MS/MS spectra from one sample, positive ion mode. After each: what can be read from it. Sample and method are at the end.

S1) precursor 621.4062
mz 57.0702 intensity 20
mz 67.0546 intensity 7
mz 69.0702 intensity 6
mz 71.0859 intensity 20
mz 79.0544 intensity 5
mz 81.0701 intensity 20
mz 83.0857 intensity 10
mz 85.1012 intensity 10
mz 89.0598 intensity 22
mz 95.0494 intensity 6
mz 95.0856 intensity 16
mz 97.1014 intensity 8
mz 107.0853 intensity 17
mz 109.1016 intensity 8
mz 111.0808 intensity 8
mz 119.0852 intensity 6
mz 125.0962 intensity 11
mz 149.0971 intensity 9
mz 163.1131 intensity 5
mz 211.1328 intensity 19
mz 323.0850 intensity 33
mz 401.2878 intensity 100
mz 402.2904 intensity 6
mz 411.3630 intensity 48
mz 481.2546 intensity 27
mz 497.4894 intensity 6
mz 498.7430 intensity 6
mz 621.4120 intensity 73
Ion formula probably C30H63NaO9P+. Another ion of the same compound would help confirm this. Observed at 473 s.
Assigned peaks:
57.0702: C4H9+
67.0546: C5H7+
69.0702: C5H9+
71.0859: C5H11+
79.0544: C6H7+
81.0701: C6H9+
83.0857: C6H11+
85.1012: C6H13+
89.0598: C4H9O2+
95.0494: C6H7O+
95.0856: C7H11+
97.1014: C7H13+
107.0853: C8H11+
109.1016: C8H13+
111.0808: C7H11O+
119.0852: C9H11+
149.0971: C10H13O+
211.1328: C12H19O3+
401.2878: C20H42NaO6+
411.3630: C29H47O+
481.2546: C20H43NaO9P+
621.4120: C30H63NaO9P+ (precursor)

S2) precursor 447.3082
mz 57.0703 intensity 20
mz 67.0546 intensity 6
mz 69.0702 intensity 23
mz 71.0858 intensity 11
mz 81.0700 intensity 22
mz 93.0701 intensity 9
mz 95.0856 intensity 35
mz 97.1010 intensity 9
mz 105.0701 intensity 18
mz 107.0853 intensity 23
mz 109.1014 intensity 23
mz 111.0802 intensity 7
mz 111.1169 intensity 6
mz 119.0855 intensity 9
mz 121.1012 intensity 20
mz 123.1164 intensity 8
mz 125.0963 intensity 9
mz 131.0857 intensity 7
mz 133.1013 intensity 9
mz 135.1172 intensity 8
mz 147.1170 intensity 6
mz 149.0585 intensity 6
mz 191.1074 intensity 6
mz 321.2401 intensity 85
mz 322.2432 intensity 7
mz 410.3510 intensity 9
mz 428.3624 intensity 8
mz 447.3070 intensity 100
C25H44NaO5+; most likely C25H44O5 as [M+Na]+. No structure assigned. Observed at 472 s.
Assigned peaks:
57.0703: C4H9+
67.0546: C5H7+
69.0702: C5H9+
71.0858: C5H11+
81.0700: C6H9+
93.0701: C7H9+
95.0856: C7H11+
97.1010: C7H13+
105.0701: C8H9+
107.0853: C8H11+
109.1014: C8H13+
111.0802: C7H11O+
111.1169: C8H15+
119.0855: C9H11+
121.1012: C9H13+
123.1164: C9H15+
131.0857: C10H11+
133.1013: C10H13+
135.1172: C10H15+
147.1170: C11H15+
191.1074: C12H15O2+
321.2401: C18H34NaO3+
447.3070: C25H44NaO5+ (precursor)

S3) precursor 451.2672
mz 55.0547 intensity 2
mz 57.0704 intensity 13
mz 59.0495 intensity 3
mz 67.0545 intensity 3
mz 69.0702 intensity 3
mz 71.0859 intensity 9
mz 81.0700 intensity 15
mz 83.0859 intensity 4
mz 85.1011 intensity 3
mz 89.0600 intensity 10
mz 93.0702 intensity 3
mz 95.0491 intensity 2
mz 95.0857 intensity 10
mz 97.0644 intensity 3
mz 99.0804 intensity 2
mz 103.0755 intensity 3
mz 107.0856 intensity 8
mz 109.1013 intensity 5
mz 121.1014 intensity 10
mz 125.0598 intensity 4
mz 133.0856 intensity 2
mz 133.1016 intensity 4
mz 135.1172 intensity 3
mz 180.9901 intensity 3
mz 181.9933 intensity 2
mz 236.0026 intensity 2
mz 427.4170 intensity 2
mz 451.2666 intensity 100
By mass alone: 135.1172 C10H15+, 133.1016 C10H13+, 125.0598 C7H9O2+, 121.1014 C9H13+, 109.1013 C8H13+, 107.0856 C8H11+, 103.0755 C5H11O2+, 95.0857 C7H11+, 93.0702 C7H9+, 89.0600 C4H9O2+, 85.1011 C6H13+, 83.0859 C6H11+, 81.0700 C6H9+, 71.0859 C5H11+, 69.0702 C5H9+, 67.0545 C5H7+, 59.0495 C3H7O+, 57.0704 C4H9+, 55.0547 C4H7+. Formula candidates: C25H39O7+ 0.32. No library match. Observed at 482 s.

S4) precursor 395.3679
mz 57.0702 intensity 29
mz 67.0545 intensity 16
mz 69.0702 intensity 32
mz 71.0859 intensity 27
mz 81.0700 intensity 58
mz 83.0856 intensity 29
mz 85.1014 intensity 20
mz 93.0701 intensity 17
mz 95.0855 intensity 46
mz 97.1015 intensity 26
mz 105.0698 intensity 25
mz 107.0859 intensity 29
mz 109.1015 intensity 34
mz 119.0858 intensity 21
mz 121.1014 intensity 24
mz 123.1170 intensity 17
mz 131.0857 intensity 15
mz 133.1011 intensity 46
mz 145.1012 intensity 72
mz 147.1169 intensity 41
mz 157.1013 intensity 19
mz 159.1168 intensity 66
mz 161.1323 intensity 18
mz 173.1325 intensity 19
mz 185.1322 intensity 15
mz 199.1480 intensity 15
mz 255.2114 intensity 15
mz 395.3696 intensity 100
C29H47+; most likely C29H50O2 as [M+H-2H2O]+. No structure assigned. Class: Steroids and steroid derivatives. Observed at 483 s.
Assigned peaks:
57.0702: C4H9+
67.0545: C5H7+
69.0702: C5H9+
71.0859: C5H11+
81.0700: C6H9+
83.0856: C6H11+
85.1014: C6H13+
93.0701: C7H9+
95.0855: C7H11+
97.1015: C7H13+
105.0698: C8H9+
107.0859: C8H11+
109.1015: C8H13+
119.0858: C9H11+
121.1014: C9H13+
123.1170: C9H15+
131.0857: C10H11+
133.1011: C10H13+
145.1012: C11H13+
147.1169: C11H15+
157.1013: C12H13+
159.1168: C12H15+
161.1323: C12H17+
173.1325: C13H17+
185.1322: C14H17+
199.1480: C15H19+
255.2114: C19H27+
395.3696: C29H47+ (precursor)

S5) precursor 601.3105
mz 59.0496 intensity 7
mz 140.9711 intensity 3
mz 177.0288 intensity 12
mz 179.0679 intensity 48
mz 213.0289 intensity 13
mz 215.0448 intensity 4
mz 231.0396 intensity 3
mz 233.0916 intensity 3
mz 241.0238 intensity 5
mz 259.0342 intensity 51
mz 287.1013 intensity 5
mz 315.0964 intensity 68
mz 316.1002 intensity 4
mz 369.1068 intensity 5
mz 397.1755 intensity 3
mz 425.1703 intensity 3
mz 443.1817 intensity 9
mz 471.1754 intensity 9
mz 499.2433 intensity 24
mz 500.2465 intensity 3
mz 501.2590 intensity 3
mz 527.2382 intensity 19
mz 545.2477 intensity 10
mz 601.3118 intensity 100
C28H51NaO10P+; most likely C28H51O10P as [M+Na]+. No structure assigned. Observed at 483 s.
Assigned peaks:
59.0496: C3H7O+
140.9711: C3H3NaO3P+
177.0288: C4H11NaO4P+
179.0679: C8H12NaO3+
213.0289: C7H11NaO4P+
215.0448: C7H13NaO4P+
231.0396: C7H13NaO5P+
233.0916: C8H19NaO4P+
241.0238: C8H11NaO5P+
259.0342: C8H13NaO6P+
287.1013: C11H21NaO5P+
315.0964: C12H21NaO6P+
369.1068: C15H23NaO7P+
397.1755: C18H31NaO6P+
425.1703: C19H31NaO7P+
443.1817: C19H33NaO8P+
471.1754: C20H33NaO9P+
527.2382: C24H41NaO9P+
545.2477: C24H43NaO10P+
601.3118: C28H51NaO10P+ (precursor)

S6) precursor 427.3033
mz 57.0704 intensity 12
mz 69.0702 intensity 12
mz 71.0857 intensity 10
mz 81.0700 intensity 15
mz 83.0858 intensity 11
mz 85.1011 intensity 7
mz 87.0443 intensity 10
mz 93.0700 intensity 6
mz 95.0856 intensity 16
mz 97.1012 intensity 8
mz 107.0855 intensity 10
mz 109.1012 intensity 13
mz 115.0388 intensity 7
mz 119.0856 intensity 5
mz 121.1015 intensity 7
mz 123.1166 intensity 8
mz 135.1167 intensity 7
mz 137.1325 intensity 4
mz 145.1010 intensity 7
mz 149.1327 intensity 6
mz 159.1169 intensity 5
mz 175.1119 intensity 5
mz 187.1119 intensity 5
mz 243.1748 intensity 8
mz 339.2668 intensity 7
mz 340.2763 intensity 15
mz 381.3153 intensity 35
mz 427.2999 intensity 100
By mass alone: 159.1169 C12H15+, 149.1327 C11H17+, 145.1010 C11H13+, 137.1325 C10H17+, 135.1167 C10H15+, 123.1166 C9H15+, 121.1015 C9H13+, 119.0856 C9H11+, 115.0388 C5H7O3+, 109.1012 C8H13+, 107.0855 C8H11+, 97.1012 C7H13+, 95.0856 C7H11+, 93.0700 C7H9+, 87.0443 C4H7O2+, 85.1011 C6H13+, 83.0858 C6H11+, 81.0700 C6H9+, 71.0857 C5H11+, 69.0702 C5H9+, 57.0704 C4H9+. No confident formula. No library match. Observed at 476 s.

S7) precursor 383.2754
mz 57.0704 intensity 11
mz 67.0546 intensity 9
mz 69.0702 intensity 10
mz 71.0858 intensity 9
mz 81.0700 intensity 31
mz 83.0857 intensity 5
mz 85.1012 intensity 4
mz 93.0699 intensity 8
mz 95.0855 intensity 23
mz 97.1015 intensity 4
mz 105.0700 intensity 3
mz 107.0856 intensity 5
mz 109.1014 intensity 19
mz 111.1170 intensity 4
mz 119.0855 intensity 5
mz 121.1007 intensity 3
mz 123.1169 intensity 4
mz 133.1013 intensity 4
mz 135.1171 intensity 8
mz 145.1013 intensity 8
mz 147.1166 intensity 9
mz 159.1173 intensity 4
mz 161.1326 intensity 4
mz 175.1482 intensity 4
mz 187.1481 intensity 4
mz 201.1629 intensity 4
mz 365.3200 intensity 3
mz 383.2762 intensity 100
By mass alone: 161.1326 C12H17+, 159.1173 C12H15+, 147.1166 C11H15+, 145.1013 C11H13+, 135.1171 C10H15+, 133.1013 C10H13+, 123.1169 C9H15+, 121.1007 C9H13+, 119.0855 C9H11+, 111.1170 C8H15+, 109.1014 C8H13+, 107.0856 C8H11+, 105.0700 C8H9+, 97.1015 C7H13+, 95.0855 C7H11+, 93.0699 C7H9+, 85.1012 C6H13+, 83.0857 C6H11+, 81.0700 C6H9+, 71.0858 C5H11+, 69.0702 C5H9+, 67.0546 C5H7+, 57.0704 C4H9+. Formula candidates: C17H39N2O7+ 0.23. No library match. Observed at 482 s.

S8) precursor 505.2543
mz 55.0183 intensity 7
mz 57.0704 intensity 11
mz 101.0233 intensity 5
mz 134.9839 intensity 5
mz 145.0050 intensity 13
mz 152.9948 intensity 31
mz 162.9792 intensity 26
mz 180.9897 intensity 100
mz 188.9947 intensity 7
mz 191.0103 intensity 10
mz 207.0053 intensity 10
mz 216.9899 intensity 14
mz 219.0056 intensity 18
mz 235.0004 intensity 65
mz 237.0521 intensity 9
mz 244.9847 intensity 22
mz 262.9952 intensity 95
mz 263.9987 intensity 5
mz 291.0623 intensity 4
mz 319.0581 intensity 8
By mass alone: 57.0704 C4H9+, 55.0183 C3H3O+. Formula candidates: C24H42O9P+ 0.31. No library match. Observed at 484 s.

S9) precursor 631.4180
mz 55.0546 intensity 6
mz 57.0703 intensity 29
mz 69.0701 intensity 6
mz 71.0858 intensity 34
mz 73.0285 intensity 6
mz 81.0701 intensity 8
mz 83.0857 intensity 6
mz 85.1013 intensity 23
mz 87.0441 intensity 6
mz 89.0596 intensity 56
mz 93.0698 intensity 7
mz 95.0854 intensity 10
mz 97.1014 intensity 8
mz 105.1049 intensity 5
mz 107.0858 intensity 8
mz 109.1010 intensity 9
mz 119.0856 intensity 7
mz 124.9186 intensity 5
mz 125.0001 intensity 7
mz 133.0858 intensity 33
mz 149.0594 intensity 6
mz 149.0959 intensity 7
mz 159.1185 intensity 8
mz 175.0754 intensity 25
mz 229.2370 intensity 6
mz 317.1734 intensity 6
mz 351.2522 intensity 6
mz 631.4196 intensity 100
By mass alone: 119.0856 C9H11+, 109.1010 C8H13+, 107.0858 C8H11+, 97.1014 C7H13+, 95.0854 C7H11+, 93.0698 C7H9+, 89.0596 C4H9O2+, 87.0441 C4H7O2+, 85.1013 C6H13+, 83.0857 C6H11+, 81.0701 C6H9+, 73.0285 C3H5O2+, 71.0858 C5H11+, 69.0701 C5H9+, 57.0703 C4H9+, 55.0546 C4H7+. Formula candidates: C37H59O8+ 0.41. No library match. Observed at 473 s.

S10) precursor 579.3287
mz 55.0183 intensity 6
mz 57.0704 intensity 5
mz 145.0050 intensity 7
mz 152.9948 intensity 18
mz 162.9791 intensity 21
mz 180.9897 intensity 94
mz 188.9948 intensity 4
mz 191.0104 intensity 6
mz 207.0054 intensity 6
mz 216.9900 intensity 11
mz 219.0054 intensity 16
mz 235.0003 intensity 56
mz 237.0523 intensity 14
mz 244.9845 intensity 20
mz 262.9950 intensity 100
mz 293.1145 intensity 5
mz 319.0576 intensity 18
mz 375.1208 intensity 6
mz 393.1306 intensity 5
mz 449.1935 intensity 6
Ion formula probably C28H52O10P+. Observed at 483 s.
Assigned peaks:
55.0183: C3H3O+
57.0704: C4H9+
145.0050: C5H6O3P+
152.9948: C3H6O5P+
162.9791: C4H4O5P+
180.9897: C4H6O6P+
188.9948: C6H6O5P+
191.0104: C6H8O5P+
207.0054: C6H8O6P+
216.9900: C7H6O6P+
219.0054: C7H8O6P+
235.0003: C7H8O7P+
237.0523: C8H14O6P+
244.9845: C8H6O7P+
262.9950: C8H8O8P+
293.1145: C12H22O6P+
393.1306: C16H26O9P+
449.1935: C20H34O9P+

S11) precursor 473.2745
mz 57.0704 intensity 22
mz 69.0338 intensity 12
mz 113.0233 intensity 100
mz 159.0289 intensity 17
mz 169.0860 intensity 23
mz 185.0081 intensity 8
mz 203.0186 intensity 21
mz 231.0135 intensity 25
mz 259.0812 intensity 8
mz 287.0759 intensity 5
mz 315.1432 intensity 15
C24H41O9+; most likely C24H40O9 as [M+H]+. No structure assigned. Class: Carboxylic acids and derivatives. Observed at 472 s.
Ranked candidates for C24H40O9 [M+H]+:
tetrabutyl oxolane-2,3,4,5-tetracarboxylate, CCCCOC(=O)C1OC(C(=O)OCCCC)C(C(=O)OCCCC)C1C(=O)OCCCC 0.15
tetrakis(2-methylpropyl) oxolane-2,3,4,5-tetracarboxylate, CC(C)COC(=O)C1OC(C(=O)OCC(C)C)C(C(=O)OCC(C)C)C1C(=O)OCC(C)C 0.13
not listed 0.72
Assigned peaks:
57.0704: C4H9+
69.0338: C4H5O+
113.0233: C5H5O3+
159.0289: C6H7O5+
169.0860: C9H13O3+
185.0081: C7H5O6+
203.0186: C7H7O7+
231.0135: C8H7O8+
259.0812: C11H15O7+
287.0759: C12H15O8+
315.1432: C15H23O7+

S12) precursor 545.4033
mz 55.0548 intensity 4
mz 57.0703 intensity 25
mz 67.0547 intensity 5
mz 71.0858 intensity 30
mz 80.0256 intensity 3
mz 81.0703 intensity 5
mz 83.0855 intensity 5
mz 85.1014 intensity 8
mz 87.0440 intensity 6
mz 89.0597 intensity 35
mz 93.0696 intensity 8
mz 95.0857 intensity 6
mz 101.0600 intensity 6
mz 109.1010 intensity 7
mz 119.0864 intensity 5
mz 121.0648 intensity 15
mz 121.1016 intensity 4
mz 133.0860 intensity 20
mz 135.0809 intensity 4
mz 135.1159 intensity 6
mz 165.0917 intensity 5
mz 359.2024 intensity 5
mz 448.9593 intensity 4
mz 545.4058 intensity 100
Formula candidates: C30H57O8+ 0.68. If right, neutral C30H56O8, [M+H]+. Assuming C30H57O8+: fragments: 165.0917 C10H13O2+, 135.1159 C10H15+, 135.0809 C9H11O+, 121.1016 C9H13+, 121.0648 C8H9O+, 119.0864 C9H11+, 109.1010 C8H13+, 101.0600 C5H9O2+, 95.0857 C7H11+, 93.0696 C7H9+, 87.0440 C4H7O2+, 85.1014 C6H13+, 83.0855 C6H11+, 81.0703 C6H9+, 71.0858 C5H11+, 67.0547 C5H7+, 57.0703 C4H9+, 55.0548 C4H7+. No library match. Observed at 476 s.

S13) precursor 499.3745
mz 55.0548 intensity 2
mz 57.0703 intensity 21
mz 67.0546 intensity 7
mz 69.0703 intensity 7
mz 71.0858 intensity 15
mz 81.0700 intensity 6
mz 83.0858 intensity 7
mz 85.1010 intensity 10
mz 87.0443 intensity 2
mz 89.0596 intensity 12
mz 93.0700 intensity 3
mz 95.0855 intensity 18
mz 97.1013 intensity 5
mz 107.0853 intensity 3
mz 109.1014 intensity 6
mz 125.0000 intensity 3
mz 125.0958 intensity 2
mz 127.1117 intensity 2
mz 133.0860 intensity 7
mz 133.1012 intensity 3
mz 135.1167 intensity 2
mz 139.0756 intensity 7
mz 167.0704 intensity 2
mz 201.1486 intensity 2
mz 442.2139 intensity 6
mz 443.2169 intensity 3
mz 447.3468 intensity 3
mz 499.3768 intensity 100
Ion formula probably C30H52NaO4+. Observed at 478 s.
Assigned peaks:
55.0548: C4H7+
57.0703: C4H9+
67.0546: C5H7+
69.0703: C5H9+
71.0858: C5H11+
81.0700: C6H9+
83.0858: C6H11+
85.1010: C6H13+
87.0443: C4H7O2+
93.0700: C7H9+
95.0855: C7H11+
97.1013: C7H13+
107.0853: C8H11+
109.1014: C8H13+
127.1117: C8H15O+
133.1012: C10H13+
135.1167: C10H15+
139.0756: C8H11O2+
167.0704: C9H11O3+
201.1486: C11H21O3+
499.3768: C30H52NaO4+ (precursor)

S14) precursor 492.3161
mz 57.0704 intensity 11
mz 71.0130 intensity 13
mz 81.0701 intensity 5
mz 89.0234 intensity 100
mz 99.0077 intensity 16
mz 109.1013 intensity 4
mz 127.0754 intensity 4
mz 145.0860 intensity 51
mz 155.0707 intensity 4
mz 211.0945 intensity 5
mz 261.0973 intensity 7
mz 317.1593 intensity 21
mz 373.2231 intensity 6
C24H46NO9+; most likely C24H42O9 as [M+NH4]+. No structure assigned. Observed at 480 s.
Assigned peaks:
57.0704: C4H9+
71.0130: C3H3O2+
81.0701: C6H9+
89.0234: C3H5O3+
99.0077: C4H3O3+
109.1013: C8H13+
127.0754: C7H11O2+
145.0860: C7H13O3+
155.0707: C8H11O3+
261.0973: C11H17O7+
317.1593: C15H25O7+
373.2231: C19H33O7+

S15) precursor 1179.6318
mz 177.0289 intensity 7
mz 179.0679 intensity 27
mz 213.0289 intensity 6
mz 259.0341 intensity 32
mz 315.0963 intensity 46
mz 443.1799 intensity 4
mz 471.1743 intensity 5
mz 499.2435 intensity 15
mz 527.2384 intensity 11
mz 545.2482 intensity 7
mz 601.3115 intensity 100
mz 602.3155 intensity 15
Ion formula C56H102NaO20P2+; adduct and structure open. Another ion of the same compound would help confirm this. Some main peaks are unassigned, so the spectrum may be mixed. Observed at 484 s.

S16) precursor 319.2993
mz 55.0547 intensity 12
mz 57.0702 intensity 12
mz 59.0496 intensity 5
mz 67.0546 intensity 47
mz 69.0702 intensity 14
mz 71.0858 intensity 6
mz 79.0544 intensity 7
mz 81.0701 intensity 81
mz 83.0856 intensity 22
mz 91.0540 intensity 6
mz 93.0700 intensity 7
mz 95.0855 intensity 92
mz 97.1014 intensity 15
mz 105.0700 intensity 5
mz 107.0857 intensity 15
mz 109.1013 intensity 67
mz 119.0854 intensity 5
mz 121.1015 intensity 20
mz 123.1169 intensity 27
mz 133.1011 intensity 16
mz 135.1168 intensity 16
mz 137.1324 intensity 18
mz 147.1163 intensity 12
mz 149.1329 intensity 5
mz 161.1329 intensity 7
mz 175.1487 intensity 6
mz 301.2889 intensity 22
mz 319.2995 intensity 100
C22H39O+; most likely C22H40O2 as [M+H-H2O]+. No structure assigned. Class: Fatty Acyls. Observed at 478 s.
Assigned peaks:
55.0547: C4H7+
57.0702: C4H9+
59.0496: C3H7O+
67.0546: C5H7+
69.0702: C5H9+
71.0858: C5H11+
79.0544: C6H7+
81.0701: C6H9+
83.0856: C6H11+
91.0540: C7H7+
93.0700: C7H9+
95.0855: C7H11+
97.1014: C7H13+
105.0700: C8H9+
107.0857: C8H11+
109.1013: C8H13+
119.0854: C9H11+
121.1015: C9H13+
123.1169: C9H15+
133.1011: C10H13+
135.1168: C10H15+
137.1324: C10H17+
147.1163: C11H15+
149.1329: C11H17+
161.1329: C12H17+
175.1487: C13H19+
301.2889: C22H37+
319.2995: C22H39O+ (precursor)

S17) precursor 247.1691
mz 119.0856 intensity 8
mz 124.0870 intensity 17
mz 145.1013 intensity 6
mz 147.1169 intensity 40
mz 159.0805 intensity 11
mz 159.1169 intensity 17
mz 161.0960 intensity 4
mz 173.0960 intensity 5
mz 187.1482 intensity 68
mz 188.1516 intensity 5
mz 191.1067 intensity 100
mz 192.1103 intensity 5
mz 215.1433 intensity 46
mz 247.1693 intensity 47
Ion formula probably C16H23O2+. The call may need more than this one scan. Observed at 478 s.
Assigned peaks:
119.0856: C9H11+
145.1013: C11H13+
147.1169: C11H15+
159.0805: C11H11O+
159.1169: C12H15+
161.0960: C11H13O+
173.0960: C12H13O+
187.1482: C14H19+
191.1067: C12H15O2+
215.1433: C15H19O+
247.1693: C16H23O2+ (precursor)

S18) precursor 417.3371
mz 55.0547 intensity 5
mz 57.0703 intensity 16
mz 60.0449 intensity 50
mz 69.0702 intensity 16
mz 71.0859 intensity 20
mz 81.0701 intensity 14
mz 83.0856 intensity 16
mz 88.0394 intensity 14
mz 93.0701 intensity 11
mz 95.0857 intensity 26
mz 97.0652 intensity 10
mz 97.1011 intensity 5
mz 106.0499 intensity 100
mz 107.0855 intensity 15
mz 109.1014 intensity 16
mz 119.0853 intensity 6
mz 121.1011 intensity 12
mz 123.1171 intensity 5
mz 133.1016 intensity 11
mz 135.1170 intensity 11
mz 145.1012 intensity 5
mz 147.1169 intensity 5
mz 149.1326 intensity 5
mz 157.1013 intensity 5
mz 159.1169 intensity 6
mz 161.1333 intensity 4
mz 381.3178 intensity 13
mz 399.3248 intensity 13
Ion formula probably C27H45O3+. This scan alone may not settle the call. Observed at 478 s.
Ranked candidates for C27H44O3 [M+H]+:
Calcitriol, C=C1C(=CC=C2CCCC3(C)C2CCC3C(C)CCCC(C)(C)O)CC(O)CC1O 0.06
C=C1CCC(O)C(O)C1=CC=C1CCCC2(C)C1CCC2C(C)CCCC(C)(C)O 0.04
Tacalcitol, C=C1C(=CC=C2CCCC3(C)C2CCC3C(C)CCC(O)C(C)C)CC(O)CC1O 0.03
not listed 0.87
Assigned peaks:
55.0547: C4H7+
57.0703: C4H9+
69.0702: C5H9+
71.0859: C5H11+
81.0701: C6H9+
83.0856: C6H11+
93.0701: C7H9+
95.0857: C7H11+
97.0652: C6H9O+
97.1011: C7H13+
107.0855: C8H11+
109.1014: C8H13+
119.0853: C9H11+
121.1011: C9H13+
123.1171: C9H15+
133.1016: C10H13+
135.1170: C10H15+
145.1012: C11H13+
147.1169: C11H15+
149.1326: C11H17+
157.1013: C12H13+
159.1169: C12H15+
161.1333: C12H17+
399.3248: C27H43O2+

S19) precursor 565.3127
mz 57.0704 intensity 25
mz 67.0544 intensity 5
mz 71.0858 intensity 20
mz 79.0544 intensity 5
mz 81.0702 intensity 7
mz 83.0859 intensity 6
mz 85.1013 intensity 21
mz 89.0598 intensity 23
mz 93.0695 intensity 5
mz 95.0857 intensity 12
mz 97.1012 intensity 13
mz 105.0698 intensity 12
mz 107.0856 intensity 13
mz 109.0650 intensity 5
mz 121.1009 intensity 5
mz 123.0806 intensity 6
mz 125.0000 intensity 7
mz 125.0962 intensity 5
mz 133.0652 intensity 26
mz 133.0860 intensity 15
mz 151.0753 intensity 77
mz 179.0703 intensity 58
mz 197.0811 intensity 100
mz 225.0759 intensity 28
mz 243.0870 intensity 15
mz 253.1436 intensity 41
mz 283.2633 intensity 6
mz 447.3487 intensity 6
By mass alone: 133.0860 C6H13O3+, 121.1009 C9H13+, 107.0856 C8H11+, 105.0698 C8H9+, 97.1012 C7H13+, 95.0857 C7H11+, 93.0695 C7H9+, 89.0598 C4H9O2+, 85.1013 C6H13+, 83.0859 C6H11+, 81.0702 C6H9+, 71.0858 C5H11+, 67.0544 C5H7+, 57.0704 C4H9+. Formula candidates: C27H50O10P+ 0.28; C29H45N2O9+ 0.23; C34H45O7+ 0.20. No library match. Observed at 473 s.

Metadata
MS platform: Q Exactive
Run type: blank
Method: C18 RP-UHPLC Q Exactive positive
Title: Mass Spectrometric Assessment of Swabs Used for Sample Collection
